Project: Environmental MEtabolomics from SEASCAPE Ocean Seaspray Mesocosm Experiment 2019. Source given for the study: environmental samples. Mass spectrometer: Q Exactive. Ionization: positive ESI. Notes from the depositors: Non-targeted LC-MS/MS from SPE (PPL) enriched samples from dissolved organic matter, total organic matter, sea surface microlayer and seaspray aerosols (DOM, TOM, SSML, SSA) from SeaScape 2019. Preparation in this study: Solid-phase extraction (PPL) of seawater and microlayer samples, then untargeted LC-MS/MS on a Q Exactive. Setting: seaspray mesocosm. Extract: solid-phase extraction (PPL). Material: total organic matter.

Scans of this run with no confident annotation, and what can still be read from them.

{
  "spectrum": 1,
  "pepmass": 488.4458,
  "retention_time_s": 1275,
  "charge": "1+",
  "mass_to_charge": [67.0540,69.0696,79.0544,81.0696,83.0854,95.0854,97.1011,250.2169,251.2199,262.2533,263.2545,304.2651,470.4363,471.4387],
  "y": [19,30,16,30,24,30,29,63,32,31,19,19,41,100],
  "ann": ["C5H7+","C5H9+","C6H7+","C6H9+","C6H11+","C7H11+","C7H13+","C16H28NO+","","C18H32N+","","","C32H56NO+ (loss of H2O)",""]
}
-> Tentative composition C32H58NO2+. (p = 0.57)

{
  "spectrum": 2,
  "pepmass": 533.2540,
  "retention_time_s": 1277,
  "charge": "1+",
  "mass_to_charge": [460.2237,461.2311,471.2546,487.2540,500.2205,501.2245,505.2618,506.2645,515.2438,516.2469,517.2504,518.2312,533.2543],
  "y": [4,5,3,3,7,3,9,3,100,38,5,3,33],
  "ann": ["","","","","","","","","C33H31N4O2+ (loss of H2O)","","","","precursor"]
}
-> C33H33N4O3+; most likely C33H32N4O3 as [M+H]+. No structure assigned. This scan alone may not settle the call. (p = 0.75)

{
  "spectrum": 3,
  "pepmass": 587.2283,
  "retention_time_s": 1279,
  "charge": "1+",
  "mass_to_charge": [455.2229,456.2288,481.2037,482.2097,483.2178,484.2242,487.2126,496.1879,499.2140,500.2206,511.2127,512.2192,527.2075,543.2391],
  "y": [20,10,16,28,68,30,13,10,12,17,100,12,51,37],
  "ann": ["","","C34H27NO2+•","","","","C31H27N4O2+ (loss of C4H4O3)","C29H26N3O5+ (loss of C6H5N)","","C34H30NO3+ (loss of CHN3O2)","C33H27N4O2+ (loss of C2H4O3)","","C33H27N4O3+ (loss of C2H4O2)","C34H31N4O3+ (loss of CO2)"]
}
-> Tentative composition C35H31N4O5+. This scan alone may not settle the call. (p = 0.73).
Possible structures for C35H30N4O5 [M+H]+ (probability): 27% C=CC1=C(C)c2cc3[nH]c(c(C=CC(=O)O)c3C)c3c4nc(cc5[nH]c(cc1n2)c(C)c5C=C)C(C)=C4C(=O)C3C(=O)OC; 73% something else

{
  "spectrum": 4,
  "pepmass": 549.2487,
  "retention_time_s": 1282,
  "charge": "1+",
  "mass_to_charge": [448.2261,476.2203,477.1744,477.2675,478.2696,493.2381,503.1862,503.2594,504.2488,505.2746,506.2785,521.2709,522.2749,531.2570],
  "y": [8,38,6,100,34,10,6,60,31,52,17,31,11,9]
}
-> Tentative composition C33H33N4O4+. This scan alone may not settle the call.

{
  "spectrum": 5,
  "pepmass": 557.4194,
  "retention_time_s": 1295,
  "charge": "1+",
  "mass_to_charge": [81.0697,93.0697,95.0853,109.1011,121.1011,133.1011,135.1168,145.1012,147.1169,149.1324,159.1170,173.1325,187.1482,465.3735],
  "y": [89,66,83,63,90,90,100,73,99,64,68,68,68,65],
  "ann": ["C6H9+","C7H9+","C7H11+","C8H13+","C9H13+","C10H13+","C10H15+","C11H13+","C11H15+","C11H17+","C12H15+","C13H17+","C14H19+","C32H49O2+ (loss of C3H8O3)"]
}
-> Tentative composition C35H57O5+.

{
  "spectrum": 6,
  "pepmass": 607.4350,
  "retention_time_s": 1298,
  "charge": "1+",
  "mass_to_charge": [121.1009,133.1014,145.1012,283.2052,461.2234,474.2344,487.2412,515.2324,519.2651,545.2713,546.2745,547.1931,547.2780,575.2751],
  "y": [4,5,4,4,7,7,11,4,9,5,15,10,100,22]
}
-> Composition C39H59O5+; not identified further. This scan alone may not settle the call. Some main peaks are unassigned, so the spectrum may be mixed.

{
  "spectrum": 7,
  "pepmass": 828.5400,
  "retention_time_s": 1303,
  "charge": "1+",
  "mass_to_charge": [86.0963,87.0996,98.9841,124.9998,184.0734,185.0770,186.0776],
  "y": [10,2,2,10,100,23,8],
  "ann": ["C5H12N+","","","C2H6O4P+","C5H15NO4P+","",""]
}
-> Tentative composition C44H79NO11P+. Likely class: Glycerophospholipids. (p = 0.87)

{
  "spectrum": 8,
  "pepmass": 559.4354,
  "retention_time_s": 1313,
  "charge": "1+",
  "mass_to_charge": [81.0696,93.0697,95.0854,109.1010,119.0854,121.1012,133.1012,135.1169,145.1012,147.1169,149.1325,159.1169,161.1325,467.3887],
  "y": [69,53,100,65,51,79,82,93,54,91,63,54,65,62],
  "ann": ["C6H9+","C7H9+","C7H11+","C8H13+","C9H11+","C9H13+","C10H13+","C10H15+","C11H13+","C11H15+","C11H17+","C12H15+","C12H17+","C32H51O2+ (loss of C3H8O3)"]
}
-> Composition C35H59O5+; not identified further. (p = 0.95)
